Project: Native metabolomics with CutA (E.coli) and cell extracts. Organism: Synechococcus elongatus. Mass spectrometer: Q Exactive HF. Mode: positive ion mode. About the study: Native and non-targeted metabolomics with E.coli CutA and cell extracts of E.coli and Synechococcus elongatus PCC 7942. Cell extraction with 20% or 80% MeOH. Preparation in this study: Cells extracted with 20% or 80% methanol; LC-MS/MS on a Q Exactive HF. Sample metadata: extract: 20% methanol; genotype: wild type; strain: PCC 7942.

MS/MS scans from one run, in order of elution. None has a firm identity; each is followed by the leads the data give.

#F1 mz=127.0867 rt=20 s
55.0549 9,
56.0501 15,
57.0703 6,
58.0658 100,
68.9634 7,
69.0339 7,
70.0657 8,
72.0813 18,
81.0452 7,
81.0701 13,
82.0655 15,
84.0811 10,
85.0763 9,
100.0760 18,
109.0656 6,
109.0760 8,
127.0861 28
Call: Likely formula C6H10N2O ([M+H]+, ion C6H11N2O+). Estimated probability 0.80.
Fragment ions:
- 127.0861 C6H11N2O+ (precursor)
- 109.0760 C6H9N2+ loss of H2O
- 100.0760 C5H10NO+ loss of HCN
- 85.0763 C4H9N2+ loss of C2H2O
- 84.0811 C5H10N+ loss of HNCO
- 82.0655 C5H8N+ loss of CH3NO
- 81.0452 C4H5N2+ loss of C2H6O
- 72.0813 C4H10N+ loss of C2HNO
- 70.0657 C4H8N+ loss of C2H3NO
- 69.0339 C4H5O+ loss of C2H6N2
- 58.0658 C3H8N+ loss of C3H3NO
- 57.0703 C4H9+ loss of C2H2N2O
- 56.0501 C3H6N+ loss of C3H5NO
- 55.0549 C4H7+ loss of C2H4N2O

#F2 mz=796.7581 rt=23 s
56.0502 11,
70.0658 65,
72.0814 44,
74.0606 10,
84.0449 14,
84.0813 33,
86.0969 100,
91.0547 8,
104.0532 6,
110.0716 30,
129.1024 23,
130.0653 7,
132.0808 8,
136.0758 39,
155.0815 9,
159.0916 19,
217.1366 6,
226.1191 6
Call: By mass alone: 159.0916 C10H11N2+, 155.0815 C7H11N2O2+, 136.0758 C8H10NO+, 132.0808 C9H10N+, 130.0653 C9H8N+, 129.1024 C6H13N2O+, 110.0716 C5H8N3+, 91.0547 C7H7+, 86.0969 C5H12N+, 84.0813 C5H10N+, 84.0449 C4H6NO+, 74.0606 C3H8NO+. No formula scored well. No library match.

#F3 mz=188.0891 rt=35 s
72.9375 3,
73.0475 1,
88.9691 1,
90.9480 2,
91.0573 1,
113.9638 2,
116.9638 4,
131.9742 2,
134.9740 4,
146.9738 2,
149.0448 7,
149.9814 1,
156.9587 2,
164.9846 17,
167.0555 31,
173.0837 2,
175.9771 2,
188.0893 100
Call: Ion formula C6H15NNaO4+; adduct and structure open. This ion alone may not settle the call.

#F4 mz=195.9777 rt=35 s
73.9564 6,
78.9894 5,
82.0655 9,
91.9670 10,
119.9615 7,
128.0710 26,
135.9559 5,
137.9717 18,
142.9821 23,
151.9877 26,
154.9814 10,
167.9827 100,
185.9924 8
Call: Likely inorganic or metal-containing ion. Estimated probability 0.80.

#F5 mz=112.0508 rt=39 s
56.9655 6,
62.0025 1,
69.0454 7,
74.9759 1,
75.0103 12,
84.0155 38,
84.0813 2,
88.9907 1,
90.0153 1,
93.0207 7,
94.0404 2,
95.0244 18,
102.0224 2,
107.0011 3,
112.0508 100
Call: Likely formula C4H5N3O ([M+H]+, ion C4H6N3O+).

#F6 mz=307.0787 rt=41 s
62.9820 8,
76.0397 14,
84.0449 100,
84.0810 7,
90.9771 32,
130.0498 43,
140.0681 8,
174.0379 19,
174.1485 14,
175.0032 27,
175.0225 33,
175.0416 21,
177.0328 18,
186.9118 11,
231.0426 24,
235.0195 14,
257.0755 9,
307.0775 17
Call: By mass alone: 130.0498 C5H8NO3+, 84.0810 C5H10N+, 84.0449 C4H6NO+, 76.0397 C2H6NO2+. No formula scored well. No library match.

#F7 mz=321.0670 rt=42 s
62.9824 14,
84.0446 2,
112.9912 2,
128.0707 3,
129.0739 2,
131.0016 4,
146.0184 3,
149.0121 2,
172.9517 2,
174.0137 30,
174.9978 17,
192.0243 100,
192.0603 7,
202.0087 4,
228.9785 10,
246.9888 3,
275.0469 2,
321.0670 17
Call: Precursor loses C5H7NO3 to 192.0243. Formula candidates: C12H18ClN2O4S+ (score 0.19, explains 65%). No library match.

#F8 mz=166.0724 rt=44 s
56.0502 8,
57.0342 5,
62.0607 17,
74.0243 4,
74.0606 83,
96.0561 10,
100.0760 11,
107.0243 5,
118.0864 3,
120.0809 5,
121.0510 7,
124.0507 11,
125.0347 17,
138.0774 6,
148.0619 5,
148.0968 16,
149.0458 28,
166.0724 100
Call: Likely formula C6H7N5O ([M+H]+, ion C6H8N5O+).

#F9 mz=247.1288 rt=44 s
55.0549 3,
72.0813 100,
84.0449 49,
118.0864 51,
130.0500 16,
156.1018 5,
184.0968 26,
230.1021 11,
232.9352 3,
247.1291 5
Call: Likely gamma-glutamylvaline, CC(C)C(NC(=O)CCC(N)C(=O)O)C(=O)O (C10H18N2O5, [M+H]+). Likely class: Carboxylic acids and derivatives. Estimated probability 0.71.
Chance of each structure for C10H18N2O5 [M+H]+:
- 71% gamma-glutamylvaline, CC(C)C(NC(=O)CCC(N)C(=O)O)C(=O)O
- 4% 2-amino-5-[[(1S)-1-carboxybutyl]amino]-5-oxopentanoic acid, CCCC(NC(=O)CCC(N)C(=O)O)C(=O)O
- 25% not listed
Fragment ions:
- 247.1291 C10H19N2O5+ (precursor)
- 230.1021 C10H16NO5+ loss of NH3
- 184.0968 C9H14NO3+ loss of CH5NO2
- 156.1018 C8H14NO2+ loss of C2H5NO3
- 130.0500 C5H8NO3+ (*C(=O)CCC(N)C(=O)O)
- 118.0864 C5H12NO2+ (*NC(C(=O)O)C(C)C)
- 84.0449 C4H6NO+
- 72.0813 C4H10N+ valine immonium

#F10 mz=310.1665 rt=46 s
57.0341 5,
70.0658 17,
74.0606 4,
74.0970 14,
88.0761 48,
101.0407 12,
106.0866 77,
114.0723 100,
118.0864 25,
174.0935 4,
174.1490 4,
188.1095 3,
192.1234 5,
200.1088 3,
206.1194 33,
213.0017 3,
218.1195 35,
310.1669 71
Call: By mass alone: 118.0864 C5H12NO2+, 106.0866 C4H12NO2+, 88.0761 C4H10NO+, 74.0970 C4H12N+. No formula scored well. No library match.

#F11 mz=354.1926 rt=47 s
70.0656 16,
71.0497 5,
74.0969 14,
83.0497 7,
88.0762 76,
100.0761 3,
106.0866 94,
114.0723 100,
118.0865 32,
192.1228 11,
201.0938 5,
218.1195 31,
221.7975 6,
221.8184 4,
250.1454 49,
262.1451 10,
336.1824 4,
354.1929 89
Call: By mass alone: 118.0865 C5H12NO2+, 106.0866 C4H12NO2+, 88.0762 C4H10NO+, 74.0969 C4H12N+, 70.0656 C4H8N+. No formula scored well. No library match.

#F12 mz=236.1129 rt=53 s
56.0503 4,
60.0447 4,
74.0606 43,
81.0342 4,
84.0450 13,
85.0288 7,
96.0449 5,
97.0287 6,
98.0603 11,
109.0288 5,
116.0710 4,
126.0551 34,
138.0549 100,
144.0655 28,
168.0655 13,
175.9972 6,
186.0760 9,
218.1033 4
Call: [M+H]+ of C9H17NO6; best candidate, uncertain: Methyl 2-acetamido-2-deoxy-glucopyranoside, COC1OC(CO)C(O)C(O)C1NC(C)=O. Estimated probability 0.51.
Chance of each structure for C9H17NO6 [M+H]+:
- 51% Methyl 2-acetamido-2-deoxy-glucopyranoside, COC1OC(CO)C(O)C(O)C1NC(C)=O
- 12% COC1C(O)C(CO)OC(O)C1NC(C)=O
- 37% not listed
Fragment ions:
- 186.0760 C8H12NO4+ loss of CH6O2
- 168.0655 C8H10NO3+ loss of CH8O3
- 144.0655 C6H10NO3+ loss of C3H8O3
- 138.0549 C7H8NO2+ loss of C2H10O4
- 126.0551 C6H8NO2+
- 109.0288 C6H5O2+
- 98.0603 C5H8NO+
- 97.0287 C5H5O2+
- 96.0449 C5H6NO+
- 85.0288 C4H5O2+
- 84.0450 C4H6NO+
- 74.0606 C3H8NO+
- 56.0503 C3H6N+

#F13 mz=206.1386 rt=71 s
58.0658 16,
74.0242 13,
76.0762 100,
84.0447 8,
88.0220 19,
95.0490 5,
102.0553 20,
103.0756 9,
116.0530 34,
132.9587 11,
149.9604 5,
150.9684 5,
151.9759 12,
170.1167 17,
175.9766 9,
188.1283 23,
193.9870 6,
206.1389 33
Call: Likely Dexpanthenol, CC(C)(CO)C(O)C(=O)NCCCO (C9H19NO4, [M+H]+). Likely class: Fatty Acyls. Estimated probability 0.85.
Chance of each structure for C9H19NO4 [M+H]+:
- 85% Dexpanthenol, CC(C)(CO)C(O)C(=O)NCCCO
- 15% not listed
Fragment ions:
- 206.1389 C9H20NO4+ (precursor)
- 188.1283 C9H18NO3+ loss of H2O
- 103.0756 C5H11O2+ (*C(O)C(C)(C)CO)
- 102.0553 C4H8NO2+ (*C(=O)NCCCO)
- 95.0490 C6H7O+
- 84.0447 C4H6NO+
- 76.0762 C3H10NO+
- 74.0242 C2H4NO2+
- 58.0658 C3H8N+

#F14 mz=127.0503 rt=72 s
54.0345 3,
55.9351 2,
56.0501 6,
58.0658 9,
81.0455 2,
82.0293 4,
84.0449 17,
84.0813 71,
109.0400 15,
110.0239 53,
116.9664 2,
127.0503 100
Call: Likely Thymine, Cc1cnc(O)nc1O (C5H6N2O2, [M+H]+). Estimated probability 0.77.
Chance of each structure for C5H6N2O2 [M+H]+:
- 77% Thymine, Cc1cnc(O)nc1O
- 12% 5-methyl-1,2-dihydropyridazine-3,4-dione, Cc1c[nH][nH]c(=O)c1=O
- 11% not listed
Fragment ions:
- 127.0503 C5H7N2O2+ (precursor)
- 110.0239 C5H4NO2+ loss of NH3
- 109.0400 C5H5N2O+ loss of H2O
- 84.0449 C4H6NO+ loss of HNCO
- 82.0293 C4H4NO+ loss of CH3NO
- 56.0501 C3H6N+ loss of C2HNO2
- 54.0345 C3H4N+ loss of C2H3NO2

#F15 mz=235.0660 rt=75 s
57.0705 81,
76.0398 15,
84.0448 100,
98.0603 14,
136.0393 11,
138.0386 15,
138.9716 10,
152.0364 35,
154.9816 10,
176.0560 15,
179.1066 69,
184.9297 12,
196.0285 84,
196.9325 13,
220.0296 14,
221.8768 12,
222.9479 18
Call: By mass alone: 76.0398 C2H6NO2+. No formula scored well. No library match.

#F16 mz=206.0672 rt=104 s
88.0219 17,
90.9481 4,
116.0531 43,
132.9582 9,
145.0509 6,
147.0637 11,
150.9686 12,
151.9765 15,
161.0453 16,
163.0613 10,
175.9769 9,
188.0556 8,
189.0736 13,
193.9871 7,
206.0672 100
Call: Ion formula C8H8N5O2+; adduct and structure open. A better scan would help confirm this.

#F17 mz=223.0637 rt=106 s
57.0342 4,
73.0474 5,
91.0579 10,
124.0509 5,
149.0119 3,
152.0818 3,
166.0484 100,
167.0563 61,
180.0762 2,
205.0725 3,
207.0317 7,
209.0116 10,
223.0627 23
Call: By mass alone: 124.0509 C5H6N3O+. No formula scored well. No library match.

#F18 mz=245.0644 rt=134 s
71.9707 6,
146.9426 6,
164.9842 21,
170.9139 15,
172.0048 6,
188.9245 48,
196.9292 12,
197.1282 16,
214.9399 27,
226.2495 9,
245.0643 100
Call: Ion formula C9H10N4NaO3+; adduct and structure open. This ion alone may not settle the call. Much of the strong signal is not assigned to this ion.

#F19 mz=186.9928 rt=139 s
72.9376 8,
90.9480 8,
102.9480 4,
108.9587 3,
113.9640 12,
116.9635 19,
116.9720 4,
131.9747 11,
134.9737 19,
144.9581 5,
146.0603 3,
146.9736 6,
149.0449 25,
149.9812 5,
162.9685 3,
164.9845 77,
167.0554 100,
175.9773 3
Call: Likely inorganic or metal-containing ion. Estimated probability 0.80.

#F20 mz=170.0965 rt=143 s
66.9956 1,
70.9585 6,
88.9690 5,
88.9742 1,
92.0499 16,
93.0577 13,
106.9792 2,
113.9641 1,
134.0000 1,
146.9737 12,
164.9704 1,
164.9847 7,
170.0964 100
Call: Ion formula C12H12N+; adduct and structure open.

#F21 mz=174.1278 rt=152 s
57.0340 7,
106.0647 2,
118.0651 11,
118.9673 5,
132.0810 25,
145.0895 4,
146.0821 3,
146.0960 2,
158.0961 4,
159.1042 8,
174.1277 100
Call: Likely 2,2,4-Trimethyl-1,2-dihydroquinoline, CC1=CC(C)(C)Nc2ccccc21 (C12H15N, [M+H]+). Estimated probability 0.75.
Chance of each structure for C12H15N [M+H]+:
- 75% 2,2,4-Trimethyl-1,2-dihydroquinoline, CC1=CC(C)(C)Nc2ccccc21
- 25% not listed
Fragment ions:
- 174.1277 C12H16N+ (precursor)
- 159.1042 C11H13N+•
- 158.0961 C11H12N+ loss of CH4
- 146.0960 C10H12N+ loss of C2H4
- 145.0895 C10H11N+•
- 132.0810 C9H10N+ loss of C3H6
- 118.0651 C8H8N+ loss of C4H8
- 106.0647 C7H8N+ loss of C5H8

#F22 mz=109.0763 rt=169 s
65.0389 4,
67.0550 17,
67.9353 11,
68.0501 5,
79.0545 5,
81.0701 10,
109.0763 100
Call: Likely formula C6H8N2 ([M+H]+, ion C6H9N2+).

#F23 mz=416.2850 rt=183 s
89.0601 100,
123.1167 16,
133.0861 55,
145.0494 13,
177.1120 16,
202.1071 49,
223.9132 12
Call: By mass alone: 133.0861 C6H13O3+, 123.1167 C9H15+, 89.0601 C4H9O2+. No formula scored well. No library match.

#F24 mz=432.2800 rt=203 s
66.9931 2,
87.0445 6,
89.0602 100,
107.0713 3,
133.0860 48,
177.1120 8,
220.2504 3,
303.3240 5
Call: Likely Nonaethylene glycol, OCCOCCOCCOCCOCCOCCOCCOCCOCCO (C18H38O10, [M+NH4]+). Likely class: Organooxygen compounds. Estimated probability 0.86.
Chance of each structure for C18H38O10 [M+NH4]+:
- 86% Nonaethylene glycol, OCCOCCOCCOCCOCCOCCOCCOCCOCCO
- 14% not listed
Fragment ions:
- 177.1120 C8H17O4+ (*CCOCCOCCOCCO)
- 133.0860 C6H13O3+ (*CCOCCOCCO)
- 89.0602 C4H9O2+ (*CCOCCO)
- 87.0445 C4H7O2+

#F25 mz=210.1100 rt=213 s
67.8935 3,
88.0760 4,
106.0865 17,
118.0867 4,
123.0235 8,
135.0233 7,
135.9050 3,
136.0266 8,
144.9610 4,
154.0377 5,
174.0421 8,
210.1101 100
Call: Ion formula C9H17NNaO3+; adduct and structure open. This ion alone may not settle the call.
